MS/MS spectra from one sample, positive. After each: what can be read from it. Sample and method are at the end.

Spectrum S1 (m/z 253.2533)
141.127:100[C9H17O+] 253.252:59[precursor] 81.070:26[C6H9+] 123.116:24[C9H15+] 111.119:23 95.085:21[C7H11+] 235.240:20[C17H31+ (loss of H2O)] 97.100:14 137.135:12 83.084:12[C6H11+] 109.100:11 151.150:10 125.132:7[C9H17+] 235.205:6
Result: Ion C17H33O+, likely [M+H]+ of C17H32O; structure open. (p = 0.89). Eluted at 5.5 min.

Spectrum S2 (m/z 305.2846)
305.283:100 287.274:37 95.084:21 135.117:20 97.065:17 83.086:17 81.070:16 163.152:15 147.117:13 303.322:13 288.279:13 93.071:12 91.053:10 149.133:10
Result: Composition C21H37O+; not identified further. Eluted at 5.5 min.

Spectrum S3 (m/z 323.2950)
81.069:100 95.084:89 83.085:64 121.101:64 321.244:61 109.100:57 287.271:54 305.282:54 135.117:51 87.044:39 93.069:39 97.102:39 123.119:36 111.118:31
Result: Small ions: 135.117 C10H15+, 121.101 C9H13+, 109.100 C8H13+, 93.069 C7H9+, 87.044 C4H7O2+, 83.085 C6H11+. Eluted at 5.5 min.

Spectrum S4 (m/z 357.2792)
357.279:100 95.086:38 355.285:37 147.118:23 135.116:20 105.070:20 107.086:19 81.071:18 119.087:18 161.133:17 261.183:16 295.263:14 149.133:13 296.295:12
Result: Composition C24H37O2+; not identified further. Eluted at 5.5 min.

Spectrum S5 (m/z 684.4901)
171.138:100[C10H19O2+] 684.490:22[precursor] 199.171:14 172.141:10 681.376:9 255.232:8[C16H31O2+] 143.105:6 385.308:6 89.060:5[C4H9O2+] 199.130:5 269.248:4[C17H33O2+] 505.353:3 227.204:3 173.139:3
Result: Ion C34H70NO12+, likely [M+NH4]+ of C34H66O12; structure open. This scan alone may not settle the call. (p = 0.76). Eluted at 5.9 min.
Ranked candidates for C34H66O12 [M+NH4]+: CCCCCCCC(=O)OCCOCCOCCOCCOCCOCCOCCOCCOCCOC(=O)CCCCCCC, p=0.33; CCCCC(CC)C(=O)OCCOCCOCCOCCOCCOCCOCCOCCOCCOC(=O)C(CC)CCCC, p=0.06; CCCCCCCC(=O)OCCOCCOCCOCCOCCOCCOCCOCCOCCOC(=O)C(CC)CCCC, p=0.03; something else, p=0.58

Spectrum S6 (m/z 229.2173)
229.216:100[precursor] 89.060:34 103.075:26[C5H11O2+] 85.101:21[C6H13+] 83.050:15[C5H7O+] 159.136:11 139.114:9 97.103:9 99.115:8 97.062:8 209.188:7 83.086:7[C6H11+] 191.178:6 121.100:5[C9H13+]
Result: Ion C14H29O2+, likely [M+H]+ of C14H28O2; structure open. Likely class: Fatty Acyls. This scan alone may not settle the call. (p = 0.89). Eluted at 5.9 min.
Ranked candidates for C14H28O2 [M+H]+: Ethyl dodecanoate, CCCCCCCCCCCC(=O)OCC, p=0.06; Myristic acid, CCCCCCCCCCCCCC(=O)O, p=0.06; something else, p=0.88

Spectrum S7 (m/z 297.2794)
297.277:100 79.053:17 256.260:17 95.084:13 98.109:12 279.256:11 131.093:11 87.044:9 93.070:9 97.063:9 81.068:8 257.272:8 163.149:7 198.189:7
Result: Tentative composition C19H37O2+. Eluted at 6.0 min.

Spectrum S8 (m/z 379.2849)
113.059:100[C6H9O2+] 301.253:100[C21H33O+ (loss of C2H6O3)] 95.049:51[C6H7O+] 319.263:44[C21H35O2+ (loss of C2H4O2)] 87.044:36[C4H7O2+] 81.033:34[C5H5O+] 219.211:34[C16H27+] 95.085:31[C7H11+] 81.070:30[C6H9+] 121.101:27[C9H13+] 135.117:26[C10H15+] 302.257:25 109.101:19[C8H13+] 107.049:19[C7H7O+]
Result: [M+H]+ of C23H38O4; a weak lead is Persenone A, CCCCCC=CCC=CCCCCCC=CC(=O)CC(O)COC(C)=O or something close to it. (p = 0.52). Eluted at 6.0 min.
Ranked candidates for C23H38O4 [M+H]+: Persenone A, CCCCCC=CCC=CCCCCCC=CC(=O)CC(O)COC(C)=O, p=0.52; something else, p=0.48

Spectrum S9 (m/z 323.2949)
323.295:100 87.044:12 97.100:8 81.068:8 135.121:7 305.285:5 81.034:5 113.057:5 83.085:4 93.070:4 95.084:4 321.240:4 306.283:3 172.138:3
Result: Composition C21H39O2+; not identified further. Eluted at 6.1 min.

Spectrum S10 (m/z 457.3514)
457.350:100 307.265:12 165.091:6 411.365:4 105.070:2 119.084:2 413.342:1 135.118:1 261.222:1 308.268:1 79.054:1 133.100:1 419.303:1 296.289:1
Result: Small ions: 133.100 C10H13+, 105.070 C8H9+, 79.054 C6H7+. Eluted at 6.2 min.

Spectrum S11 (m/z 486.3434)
426.322:100[C24H44NO5+ (loss of C2H4O2)] 264.269:48[C18H34N+] 306.280:24[C20H36NO+] 427.325:20 366.300:18[C22H40NO3+] 384.311:17[C22H42NO4+] 324.290:15[C20H38NO2+] 282.279:14[C18H36NO+] 265.257:13 84.043:7[C4H6NO+] 247.245:4 367.308:4 82.065:4 283.284:4
Result: [M+H]+ of C26H47NO7; a weak lead is [(2S,3S,4R)-2-acetamido-3,4-diacetyloxyoctadecyl] acetate, CCCCCCCCCCCCCCC(OC(C)=O)C(OC(C)=O)C(COC(C)=O)NC(C)=O or something close to it. Likely class: Carboxylic acids and derivatives. (p = 0.59). Eluted at 6.5 min.
Ranked candidates for C26H47NO7 [M+H]+: [(2S,3S,4R)-2-acetamido-3,4-diacetyloxyoctadecyl] acetate, CCCCCCCCCCCCCCC(OC(C)=O)C(OC(C)=O)C(COC(C)=O)NC(C)=O, p=0.59; CC(=O)NC(COC(C)=O)C(OC(C)=O)C(CCCCCCCCCCCC(C)C)OC(C)=O (in silico), p=0.05; something else, p=0.36

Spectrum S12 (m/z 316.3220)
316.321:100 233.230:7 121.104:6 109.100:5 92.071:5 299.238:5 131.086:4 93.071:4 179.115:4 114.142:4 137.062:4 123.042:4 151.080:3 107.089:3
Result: Small ions: 109.100 C8H13+. Eluted at 6.7 min.

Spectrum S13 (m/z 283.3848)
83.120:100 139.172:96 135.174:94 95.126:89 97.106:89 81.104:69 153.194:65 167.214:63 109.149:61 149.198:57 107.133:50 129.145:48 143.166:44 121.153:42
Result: Not annotated. Eluted at 6.8 min.

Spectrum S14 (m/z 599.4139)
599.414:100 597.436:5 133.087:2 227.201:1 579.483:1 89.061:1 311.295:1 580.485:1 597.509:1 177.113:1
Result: Tentative composition C31H60NaO9+. Another ion of the same compound would help confirm this. Eluted at 7.5 min.

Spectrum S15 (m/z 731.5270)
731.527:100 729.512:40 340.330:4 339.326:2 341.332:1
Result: Tentative composition C38H76NaO11+. Eluted at 7.7 min.

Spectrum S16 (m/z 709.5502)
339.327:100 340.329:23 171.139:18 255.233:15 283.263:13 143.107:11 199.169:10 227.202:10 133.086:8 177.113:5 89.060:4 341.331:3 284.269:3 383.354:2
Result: Small ions: 143.107 C8H15O2+, 133.086 C6H13O3+. Eluted at 7.7 min.

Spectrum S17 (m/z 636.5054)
227.201:100[C14H27O2+] 199.170:83[C12H23O2+] 171.138:36[C10H19O2+] 255.232:33[C16H31O2+] 339.326:29[C22H43O2+] 636.504:25[precursor] 228.204:14 200.173:9 340.330:6 256.235:6 311.293:5[C20H39O2+] 172.142:4 621.496:3 133.086:2
Result: [M+NH4]+ of C34H66O9; probably CCCCCCCCCCCC(=O)OCCOCCOCCOCCOCCOCCOC(=O)CCCCCCCCC or a near isomer. (p = 0.72). Eluted at 7.8 min.
Ranked candidates for C34H66O9 [M+NH4]+: CCCCCCCCCCCC(=O)OCCOCCOCCOCCOCCOCCOC(=O)CCCCCCCCC, p=0.72; something else, p=0.28

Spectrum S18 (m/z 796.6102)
227.201:100[C14H27O2+] 228.205:16 283.265:12 796.615:11[precursor] 171.138:9[C10H19O2+] 255.233:7[C16H31O2+] 199.170:7
Result: Ion C42H86NO12+, likely [M+NH4]+ of C42H82O12; structure open. (p = 0.91). Eluted at 8.1 min.
Ranked candidates for C42H82O12 [M+NH4]+: CCCCCCCCCCCC(=O)OCCOCCOCCOCCOCCOCCOCCOCCOCCOC(=O)CCCCCCCCCCC, p=0.30; CCCCCCCCCCCCCC(=O)OCCOCCOCCOCCOCCOCCOCCOCCOCCOC(=O)CCCCCCCCC (in silico), p=0.03; something else, p=0.67

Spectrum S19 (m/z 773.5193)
773.518:100[precursor] 227.201:33[C14H27O2+] 283.263:16[C18H35O2+] 171.138:14[C10H19O2+] 771.526:7 311.292:3[C20H39O2+] 87.043:2 312.308:2 309.268:2 123.120:2 233.168:1[C14H26K+] 219.175:1 172.142:1 435.350:1
Result: Ion C40H78KO11+, likely [M+K]+ of C40H78O11; structure open. Another ion of the same compound would help confirm this. (p = 0.78). Eluted at 8.1 min.

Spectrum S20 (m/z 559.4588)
227.201:100[C14H27O2+] 283.263:19[C18H35O2+] 171.138:18[C10H19O2+] 228.205:14 199.171:10 255.232:9[C16H31O2+] 538.522:4 284.266:3
Result: Tentative composition C32H63O7+. (p = 0.51). Eluted at 8.5 min.
Ranked candidates for C32H62O7 [M+H]+: CCCCCCCCCCCC(=O)OCCOCCOCCOCCOC(=O)CCCCCCCCCCC, p=0.43; something else, p=0.57

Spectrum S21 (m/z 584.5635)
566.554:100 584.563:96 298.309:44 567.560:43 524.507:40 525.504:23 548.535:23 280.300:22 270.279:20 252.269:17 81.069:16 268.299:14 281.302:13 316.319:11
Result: Composition C36H74NO4+; not identified further. Eluted at 9.2 min.

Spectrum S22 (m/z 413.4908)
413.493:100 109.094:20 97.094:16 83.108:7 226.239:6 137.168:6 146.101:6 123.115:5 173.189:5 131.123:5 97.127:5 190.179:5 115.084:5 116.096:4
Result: Small ions: 173.189 C11H25O+. Eluted at 9.3 min.

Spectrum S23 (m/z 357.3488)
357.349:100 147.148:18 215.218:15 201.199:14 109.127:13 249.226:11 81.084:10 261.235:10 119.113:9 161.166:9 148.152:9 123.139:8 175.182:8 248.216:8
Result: Small ions: 147.148 C7H19N2O+. Eluted at 9.5 min.

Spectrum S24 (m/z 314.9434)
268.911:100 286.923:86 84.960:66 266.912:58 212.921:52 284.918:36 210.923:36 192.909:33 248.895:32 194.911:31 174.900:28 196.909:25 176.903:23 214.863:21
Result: Reads as inorganic or metal-containing ion. (p = 0.65). Eluted at 10.2 min.

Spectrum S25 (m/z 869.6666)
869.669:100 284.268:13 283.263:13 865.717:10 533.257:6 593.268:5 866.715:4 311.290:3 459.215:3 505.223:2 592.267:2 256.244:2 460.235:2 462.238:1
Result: Unassigned. Eluted at 11.7 min.

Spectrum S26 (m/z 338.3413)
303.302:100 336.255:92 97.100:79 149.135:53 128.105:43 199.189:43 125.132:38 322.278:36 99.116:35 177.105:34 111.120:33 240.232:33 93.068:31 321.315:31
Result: Precursor loses NH3 to 321.315. Small ions: 125.132 C9H17+, 99.116 C7H15+, 97.100 C7H13+. Eluted at 12.0 min.

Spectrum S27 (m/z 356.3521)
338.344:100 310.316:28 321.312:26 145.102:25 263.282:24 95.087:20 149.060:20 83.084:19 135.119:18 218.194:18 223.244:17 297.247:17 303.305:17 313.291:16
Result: Tentative composition C22H46NO2+. Eluted at 12.0 min.

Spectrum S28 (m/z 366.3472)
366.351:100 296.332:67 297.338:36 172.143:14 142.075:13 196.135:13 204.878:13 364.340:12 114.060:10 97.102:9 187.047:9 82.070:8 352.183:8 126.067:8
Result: Small ions: 172.143 C8H18N3O+. Tentative formulas, best first: C22H44N3O+, score 0.26. Eluted at 12.1 min.

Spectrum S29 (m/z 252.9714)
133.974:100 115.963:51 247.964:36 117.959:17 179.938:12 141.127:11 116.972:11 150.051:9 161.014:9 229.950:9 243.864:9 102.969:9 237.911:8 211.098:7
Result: Reads as inorganic or metal-containing ion. (p = 0.80). Eluted at 12.8 min.

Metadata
Species: Homo sapiens
Acquired on: maXis
Sample: treatment: diet with fewer than 10 types of plants; method: maXis QTOF LC-MS
Data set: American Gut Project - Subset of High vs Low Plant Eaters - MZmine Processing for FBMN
Tags: Metabolomics, Feature Based Molecular Networking
Accession: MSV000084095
